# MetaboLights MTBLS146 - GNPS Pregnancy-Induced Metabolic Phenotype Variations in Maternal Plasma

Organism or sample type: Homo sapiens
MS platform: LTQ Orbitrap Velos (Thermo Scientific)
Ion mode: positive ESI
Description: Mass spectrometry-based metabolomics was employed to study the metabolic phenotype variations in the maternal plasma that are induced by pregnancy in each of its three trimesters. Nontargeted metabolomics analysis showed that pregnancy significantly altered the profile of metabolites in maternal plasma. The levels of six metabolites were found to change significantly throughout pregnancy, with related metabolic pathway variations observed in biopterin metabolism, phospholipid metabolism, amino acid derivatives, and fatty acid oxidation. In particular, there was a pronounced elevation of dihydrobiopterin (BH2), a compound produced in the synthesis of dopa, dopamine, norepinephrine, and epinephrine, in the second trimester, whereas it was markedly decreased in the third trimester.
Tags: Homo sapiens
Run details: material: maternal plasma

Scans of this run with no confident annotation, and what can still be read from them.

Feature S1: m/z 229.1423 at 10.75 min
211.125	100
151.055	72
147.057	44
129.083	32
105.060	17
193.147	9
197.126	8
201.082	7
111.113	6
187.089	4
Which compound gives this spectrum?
Best ion formula, uncertain: C12H21O4+. This scan alone may not settle the call. Much of the strong signal is not assigned to this ion.

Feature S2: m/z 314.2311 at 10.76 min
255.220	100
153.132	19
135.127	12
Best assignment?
Best ion formula, uncertain: C17H32NO4+. This scan alone may not settle the call. Estimated probability 0.64.

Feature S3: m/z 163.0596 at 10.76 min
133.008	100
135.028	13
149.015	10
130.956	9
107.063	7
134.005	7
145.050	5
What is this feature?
Best ion formula, uncertain: C6H11O5+. This scan alone may not settle the call. Much of the strong signal is not assigned to this ion.

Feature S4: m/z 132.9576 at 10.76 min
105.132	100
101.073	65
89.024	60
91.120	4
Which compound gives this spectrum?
Reads as inorganic or metal-containing ion. This scan alone may not settle the call. Estimated probability 0.68.

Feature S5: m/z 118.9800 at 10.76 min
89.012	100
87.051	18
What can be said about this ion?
Reads as inorganic or metal-containing ion. This scan alone may not settle the call. Estimated probability 0.78.

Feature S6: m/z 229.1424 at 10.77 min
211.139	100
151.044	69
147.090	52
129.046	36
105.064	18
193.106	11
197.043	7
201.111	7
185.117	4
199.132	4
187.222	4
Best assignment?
Composition C12H21O4+; not identified further. This scan alone may not settle the call. Much of the strong signal is not assigned to this ion.

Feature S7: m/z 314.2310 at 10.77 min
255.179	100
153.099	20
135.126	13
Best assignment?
Best ion formula, uncertain: C17H32NO4+. This scan alone may not settle the call. Much of the strong signal is not assigned to this ion.

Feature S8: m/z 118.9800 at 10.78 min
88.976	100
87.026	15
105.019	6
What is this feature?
Reads as inorganic or metal-containing ion. This scan alone may not settle the call. Estimated probability 0.78.

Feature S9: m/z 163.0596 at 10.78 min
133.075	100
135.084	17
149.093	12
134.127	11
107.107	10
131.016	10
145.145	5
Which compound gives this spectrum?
Best ion formula, uncertain: C6H11O5+. This scan alone may not settle the call. Much of the strong signal is not assigned to this ion.

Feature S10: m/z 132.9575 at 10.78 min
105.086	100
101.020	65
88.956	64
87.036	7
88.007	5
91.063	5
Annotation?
Reads as inorganic or metal-containing ion. This scan alone may not settle the call. Estimated probability 0.62.

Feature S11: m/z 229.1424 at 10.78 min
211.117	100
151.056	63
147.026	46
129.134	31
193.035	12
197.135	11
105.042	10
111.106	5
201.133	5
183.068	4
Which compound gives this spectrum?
Best ion formula, uncertain: C12H21O4+. This scan alone may not settle the call. Much of the strong signal is not assigned to this ion.

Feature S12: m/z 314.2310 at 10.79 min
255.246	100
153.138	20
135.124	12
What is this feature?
Best ion formula, uncertain: C17H32NO4+. This scan alone may not settle the call. Much of the strong signal is not assigned to this ion.

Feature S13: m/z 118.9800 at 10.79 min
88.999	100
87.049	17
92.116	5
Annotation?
Reads as inorganic or metal-containing ion. This scan alone may not settle the call. Estimated probability 0.78.

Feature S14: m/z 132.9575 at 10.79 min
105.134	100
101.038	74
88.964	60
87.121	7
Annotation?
Reads as inorganic or metal-containing ion. This scan alone may not settle the call. Estimated probability 0.61.

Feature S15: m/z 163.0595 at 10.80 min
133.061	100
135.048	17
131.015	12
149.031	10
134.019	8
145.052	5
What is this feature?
Best ion formula, uncertain: C6H11O5+. This scan alone may not settle the call. Much of the strong signal is not assigned to this ion.

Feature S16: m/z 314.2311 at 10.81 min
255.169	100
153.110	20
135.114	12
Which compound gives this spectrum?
Best ion formula, uncertain: C17H32NO4+. This scan alone may not settle the call. Much of the strong signal is not assigned to this ion.

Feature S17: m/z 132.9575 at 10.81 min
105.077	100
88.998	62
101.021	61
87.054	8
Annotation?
Reads as inorganic or metal-containing ion. This scan alone may not settle the call. Estimated probability 0.73.

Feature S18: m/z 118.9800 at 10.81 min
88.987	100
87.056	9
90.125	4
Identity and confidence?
Reads as inorganic or metal-containing ion. This scan alone may not settle the call. Estimated probability 0.78.

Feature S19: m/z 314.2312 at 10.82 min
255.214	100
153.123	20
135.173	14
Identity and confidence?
Best ion formula, uncertain: C17H32NO4+. This scan alone may not settle the call. Much of the strong signal is not assigned to this ion.
